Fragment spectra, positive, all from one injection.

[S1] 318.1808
very strong [60-100%] at m/z 318.1812 [C17H24N3O3+ precursor].
medium [5-25%] at m/z 155.0814 [C7H11N2O2+]; 156.0895; 189.1023 [C11H13N2O+]; 243.1368 [C14H17N3O+•].
weak [0-5%] at m/z 52.0495; 55.0547 [C4H7+]; 57.0834; 62.9423; 97.8531; 105.9518; 134.0968 [C9H12N+]; 141.1025 [C7H13N2O+]; 169.0967 [C8H13N2O2+]; 171.1133 [C8H15N2O2+]; 201.1028 [C12H13N2O+]; 290.9039; 301.1176.
Assignment: Ion formula probably C17H24N3O3+. Another ion of the same compound would help confirm this. Estimated probability 0.57. tR 144 s.

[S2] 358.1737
very strong [60-100%] at m/z 358.1738 [C17H25N3NaO4+ precursor].
medium [5-25%] at m/z 284.0949; 284.1370 [C14H19N3NaO2+ (C3H6O2 lost)]; 340.1632 [C17H23N3NaO3+ (H2O lost)].
weak [0-5%] at m/z 50.9500; 70.0654 [C4H8N+]; 86.0965 [C5H12N+]; 91.8893; 102.0916 [C5H12NO+]; 125.0963 [C8H13O+]; 126.0511; 127.0502 [C5H7N2O2+]; 219.1128 [C12H15N2O2+]; 233.2880; 248.3103; 285.1402; 341.1664.
Assignment: [M+Na]+ of C17H25N3O4; a weak lead is Ala-Val-Phe, CC(N)C(=O)NC(C(=O)NC(Cc1ccccc1)C(=O)O)C(C)C or something close to it. Another ion of the same compound would help confirm this. Estimated probability 0.52. tR 145 s.

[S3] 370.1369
very strong [60-100%] at m/z 370.1374 [C17H21N3NaO5+ precursor].
medium [5-25%] at m/z 307.1652; 342.1421 [C16H21N3NaO4+ (CO lost)].
weak [0-5%] at m/z 53.9140; 60.0405; 60.0576; 86.0966 [C5H12N+]; 89.0599; 91.8890; 99.0441 [C5H7O2+]; 122.0967 [C8H12N+]; 128.0434; 142.8790; 179.1068 [C11H15O2+]; 222.1846; 244.1412.
Assignment: Likely formula C17H21N3O5 ([M+Na]+, ion C17H21N3NaO5+). Another ion of the same compound would help confirm this. Estimated probability 0.78. tR 146 s.

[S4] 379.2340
very strong [60-100%] at m/z 213.0872 [C9H13N2O4+]; 334.1761 [C17H24N3O4+ (C2H7N lost)].
strong [25-60%] at m/z 157.0973 [C7H13N2O2+]; 169.0973 [C8H13N2O2+]; 306.1813 [C16H24N3O3+ (C3H7NO lost)].
medium [5-25%] at m/z 118.0865 [C5H12NO2+]; 128.0707 [C6H10NO2+]; 152.0569; 170.1006; 185.0925 [C8H13N2O3+]; 187.1079 [C8H15N2O3+]; 307.1839; 318.1823 [C17H24N3O3+ (C2H7NO lost)]; 335.1799.
weak [0-5%] at m/z 56.0043; 58.0657; 101.0598; 103.9943; 136.0761; 156.8219; 165.0549; 205.1342; 206.7961; 214.0900; 288.0170; 318.1983; 362.7109.
Assignment: Likely formula C19H30N4O4 ([M+H]+, ion C19H31N4O4+). Estimated probability 0.83. tR 147 s.

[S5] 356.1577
very strong [60-100%] at m/z 296.1370 [C15H19N3NaO2+ (C2H4O2 lost)].
strong [25-60%] at m/z 90.9767; 297.1401; 356.1581 [C17H23N3NaO4+ precursor].
medium [5-25%] at m/z 70.0654 [C4H8N+]; 72.0810 [C4H10N+]; 88.0758 [C4H10NO+]; 89.0597; 97.1013 [C7H13+]; 112.0756 [C6H10NO+]; 137.9794 [C3HNNaO4+]; 143.1069 [C8H15O2+]; 164.0709 [C9H10NO2+]; 171.0121; 172.9419; 214.1077 [C10H16NO4+]; 220.9345; 232.1183 [C11H17N2NaO2+•]; 284.1388; 288.9220; 309.9011; 340.1620.
weak [0-5%] at m/z 86.0602 [C4H8NO+]; 96.8831; 130.0767; 143.0224 [C6H4N2NaO+]; 146.0812 [C6H12NO3+]; 246.2718.
Assignment: Likely formula C17H23N3O4 ([M+Na]+, ion C17H23N3NaO4+). Another ion of the same compound would help confirm this. Estimated probability 0.81. tR 148 s.

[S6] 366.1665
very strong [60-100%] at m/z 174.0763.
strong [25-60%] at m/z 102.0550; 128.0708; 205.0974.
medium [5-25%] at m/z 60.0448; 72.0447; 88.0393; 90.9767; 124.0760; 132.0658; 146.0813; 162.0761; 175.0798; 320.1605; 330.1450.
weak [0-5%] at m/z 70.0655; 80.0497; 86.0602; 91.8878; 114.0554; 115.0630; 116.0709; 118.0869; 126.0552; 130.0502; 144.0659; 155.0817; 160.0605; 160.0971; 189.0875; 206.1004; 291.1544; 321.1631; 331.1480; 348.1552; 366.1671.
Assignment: Mass differences fit 2 H2O to 330.1450. Candidate ion formulas, none certain: C17H24N3O6+ (score 0.87, explains 86%). The first would be C17H23N3O6 as [M+H]+. Under C17H24N3O6+: fragments: 348.1552 C17H22N3O5+, 330.1450 C17H20N3O4+, 320.1605 C16H22N3O4+, 205.0974 C11H13N2O2+, 174.0763 C7H12NO4+, 162.0761 C6H12NO4+, 146.0813 C6H12NO3+, 132.0658 C5H10NO3+, 128.0708 C6H10NO2+, 124.0760 C7H10NO+, 116.0709 C5H10NO2+, 102.0550 C4H8NO2+, 88.0393 C3H6NO2+, 86.0602 C4H8NO+, 72.0447 C3H6NO+, 60.0448 C2H6NO+. tR 150 s.

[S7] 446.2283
very strong [60-100%] at m/z 89.0597; 103.0390 [C4H7O3+].
strong [25-60%] at m/z 133.0862; 446.2277 [C23H32N3O6+ precursor].
medium [5-25%] at m/z 87.0441 [C4H7O2+]; 98.0839; 113.1073 [C6H13N2+]; 131.0705 [C6H11O3+]; 147.0652 [C6H11O4+]; 175.0967 [C8H15O4+]; 177.1121; 198.0764 [C9H12NO4+]; 265.1541 [C14H21N2O3+]; 429.2341.
weak [0-5%] at m/z 59.0497; 70.0655; 86.0964 [C5H12N+]; 90.0630; 97.0762; 101.1073 [C5H13N2+]; 103.0755; 104.0422; 111.0919; 134.0896; 141.0660; 147.0442; 155.1183 [C8H15N2O+]; 191.0915 [C8H15O5+]; 207.1233; 221.0919; 235.1177 [C10H19O6+]; 238.1079; 305.1449; 316.1662 [C17H22N3O3+]; 397.3015; 416.0398.
Assignment: Likely formula C23H31N3O6 ([M+H]+, ion C23H32N3O6+). This scan alone may not settle the call. Estimated probability 0.71. tR 151 s.
Ranked candidates for C23H31N3O6 [M+H]+: Cc1cccc(CO)c1NC(=O)CN1CC[N+]([O-])(CC(O)COc2ccccc2O)CC1 (in silico): 0.13; none of these: 0.87

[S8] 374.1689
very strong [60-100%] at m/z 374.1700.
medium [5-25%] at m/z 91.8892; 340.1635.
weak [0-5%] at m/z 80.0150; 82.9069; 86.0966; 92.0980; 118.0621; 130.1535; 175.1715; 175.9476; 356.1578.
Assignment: The ion is C17H25N3NaO5+. Another ion of the same compound would help confirm this. tR 153 s.

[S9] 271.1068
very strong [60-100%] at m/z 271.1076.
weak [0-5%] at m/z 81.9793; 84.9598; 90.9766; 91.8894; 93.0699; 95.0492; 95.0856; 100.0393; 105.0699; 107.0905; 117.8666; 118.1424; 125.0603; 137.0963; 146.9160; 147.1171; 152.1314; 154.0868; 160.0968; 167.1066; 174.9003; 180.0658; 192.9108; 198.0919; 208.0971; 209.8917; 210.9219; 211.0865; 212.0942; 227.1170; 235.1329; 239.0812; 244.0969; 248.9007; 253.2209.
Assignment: Mass differences fit HCN to 244.0969, CH4O to 239.0812, CO2 to 227.1170, C2H4O2 to 211.0865. By mass alone: 160.0968 C7H14NO3+, 154.0868 C8H12NO2+, 147.1171 C11H15+, 137.0963 C9H13O+, 125.0603 C7H9O2+, 105.0699 C8H9+, 100.0393 C4H6NO2+, 95.0856 C7H11+, 95.0492 C6H7O+, 93.0699 C7H9+. tR 154 s.

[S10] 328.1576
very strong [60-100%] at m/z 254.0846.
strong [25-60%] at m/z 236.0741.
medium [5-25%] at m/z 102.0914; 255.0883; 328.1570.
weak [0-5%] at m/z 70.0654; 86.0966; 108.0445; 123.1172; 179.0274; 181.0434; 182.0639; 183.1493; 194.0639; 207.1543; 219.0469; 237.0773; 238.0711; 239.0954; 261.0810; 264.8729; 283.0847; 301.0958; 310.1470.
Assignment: Candidate ion formulas, none certain: C16H26NO4S+ (score 0.71, explains 43%). The first would be C16H25NO4S as [M+H]+. Under C16H26NO4S+: peaks explained: 254.0846 C12H16NO3S+, 194.0639 C10H12NOS+, 102.0914 C5H12NO+. tR 155 s.

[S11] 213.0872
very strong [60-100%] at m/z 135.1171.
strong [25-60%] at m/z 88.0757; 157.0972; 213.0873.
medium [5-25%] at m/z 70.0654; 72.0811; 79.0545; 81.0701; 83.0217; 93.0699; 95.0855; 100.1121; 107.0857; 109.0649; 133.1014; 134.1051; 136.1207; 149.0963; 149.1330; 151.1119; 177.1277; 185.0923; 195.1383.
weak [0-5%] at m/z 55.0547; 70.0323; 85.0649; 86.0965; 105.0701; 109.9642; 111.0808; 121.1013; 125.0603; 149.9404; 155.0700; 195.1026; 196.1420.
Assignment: Ion formula probably C9H13N2O4+. Another ion of the same compound would help confirm this. tR 156 s.

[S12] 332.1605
very strong [60-100%] at m/z 213.0873 [C9H13N2O4+]; 332.1609 [C17H22N3O4+ precursor].
strong [25-60%] at m/z 156.0894; 157.0973 [C7H13N2O2+]; 170.1051.
medium [5-25%] at m/z 70.0655 [C4H8N+]; 95.0605 [C5H7N2+]; 97.0760 [C5H9N2+]; 149.0603 [C9H9O2+]; 155.0817 [C7H11N2O2+]; 173.1290 [C8H17N2O2+]; 183.0771 [C8H11N2O3+]; 185.0925 [C8H13N2O3+]; 198.0874 [C8H12N3O3+].
weak [0-5%] at m/z 56.0499; 82.0527; 82.0654; 85.0762; 86.0965 [C5H12N+]; 111.0918; 116.0708; 123.0442; 126.0794; 128.0709; 148.1121; 151.0755; 169.0972 [C8H13N2O2+]; 171.1092; 230.2365; 231.1133 [C13H15N2O2+]; 233.1288; 257.1161; 272.1386; 287.1378; 304.1660 [C16H22N3O3+ (CO lost)]; 314.0966.
Assignment: Ion formula probably C17H22N3O4+. Estimated probability 0.59. tR 158 s.

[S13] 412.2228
very strong [60-100%] at m/z 58.0656 [C3H8N+]; 412.2232 [C23H30N3O4+ precursor].
medium [5-25%] at m/z 70.0654 [C4H8N+]; 91.8880; 97.0761 [C5H9N2+]; 98.0841; 114.0916 [C6H12NO+]; 155.1179 [C8H15N2O+]; 203.1185 [C12H15N2O+]; 249.1234 [C13H17N2O3+]; 250.1315; 265.1548 [C14H21N2O3+]; 284.1915; 339.2756; 395.2329.
weak [0-5%] at m/z 65.9686; 241.1235 [C16H17O2+]; 259.0967 [C15H15O4+].
Assignment: Ion formula probably C23H30N3O4+. Another ion of the same compound would help confirm this. Estimated probability 0.61. tR 164 s.

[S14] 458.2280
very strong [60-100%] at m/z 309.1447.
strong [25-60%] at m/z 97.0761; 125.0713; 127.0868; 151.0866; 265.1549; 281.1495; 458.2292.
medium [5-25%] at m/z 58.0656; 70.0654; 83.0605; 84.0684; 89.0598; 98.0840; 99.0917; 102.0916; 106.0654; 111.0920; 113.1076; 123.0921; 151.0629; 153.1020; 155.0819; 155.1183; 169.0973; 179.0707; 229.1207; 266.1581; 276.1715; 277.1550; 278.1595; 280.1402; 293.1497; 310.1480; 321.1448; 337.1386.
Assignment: By mass alone: 169.0973 C8H13N2O2+, 155.1183 C8H15N2O+, 155.0819 C7H11N2O2+, 153.1020 C8H13N2O+, 151.0866 C8H11N2O+, 127.0868 C6H11N2O+, 125.0713 C6H9N2O+, 123.0921 C7H11N2+, 113.1076 C6H13N2+, 111.0920 C6H11N2+, 106.0654 C7H8N+, 102.0916 C5H12NO+, 99.0917 C5H11N2+, 97.0761 C5H9N2+, 89.0598 C4H9O2+, 83.0605 C4H7N2+, 70.0654 C4H8N+, 58.0656 C3H8N+. Candidate ion formulas, none certain: C24H32N3O6+ (score 0.16, explains 92%). tR 169 s.

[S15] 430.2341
very strong [60-100%] at m/z 430.2336 [C23H32N3O5+ precursor].
strong [25-60%] at m/z 98.0839; 216.1231 [C10H18NO4+]; 281.1496 [C14H21N2O4+].
medium [5-25%] at m/z 70.0655 [C4H8N+]; 84.0809 [C5H10N+]; 89.0597; 90.9767; 97.0761 [C5H9N2+]; 98.0601 [C5H8NO+]; 101.1074 [C5H13N2+]; 102.0914 [C5H12NO+]; 111.0918 [C6H11N2+]; 113.1075 [C6H13N2+]; 114.1153; 115.0391 [C5H7O3+]; 120.0812 [C8H10N+]; 123.1171 [C9H15+]; 141.0661 [C6H9N2O2+]; 148.0759 [C9H10NO+]; 155.1180 [C8H15N2O+]; 159.0653 [C7H11O4+]; 181.0498 [C9H9O4+]; 214.0978 [C12H12N3O+]; 221.0919 [C11H13N2O3+]; 222.1126 [C12H16NO3+]; 394.1762.
weak [0-5%] at m/z 56.0500 [C3H6N+]; 81.0701 [C6H9+]; 99.0919 [C5H11N2+]; 158.9642; 163.0390 [C9H7O3+]; 205.0977 [C11H13N2O2+]; 217.1266; 226.1074 [C11H16NO4+]; 282.1526.
Assignment: Ion formula probably C23H32N3O5+. Estimated probability 0.83. tR 170 s.

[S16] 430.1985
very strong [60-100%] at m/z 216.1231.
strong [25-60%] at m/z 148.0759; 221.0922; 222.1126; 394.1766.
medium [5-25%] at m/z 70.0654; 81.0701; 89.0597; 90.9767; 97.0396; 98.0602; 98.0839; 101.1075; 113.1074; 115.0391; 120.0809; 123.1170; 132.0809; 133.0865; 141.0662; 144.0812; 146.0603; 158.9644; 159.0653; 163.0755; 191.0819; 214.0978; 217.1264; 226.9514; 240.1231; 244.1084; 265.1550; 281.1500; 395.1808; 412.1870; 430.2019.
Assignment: Mass differences fit 2 H2O to 394.1766. By mass alone: 159.0653 C7H11O4+, 144.0812 C10H10N+, 141.0662 C6H9N2O2+, 133.0865 C6H13O3+, 132.0809 C9H10N+, 123.1170 C9H15+, 120.0809 C8H10N+, 115.0391 C5H7O3+, 113.1074 C6H13N2+, 101.1075 C5H13N2+, 98.0602 C5H8NO+, 97.0396 C4H5N2O+, 89.0597 C4H9O2+, 81.0701 C6H9+, 70.0654 C4H8N+. Candidate ion formulas, none certain: C22H28N3O6+ (score 0.16, explains 92%). tR 173 s.
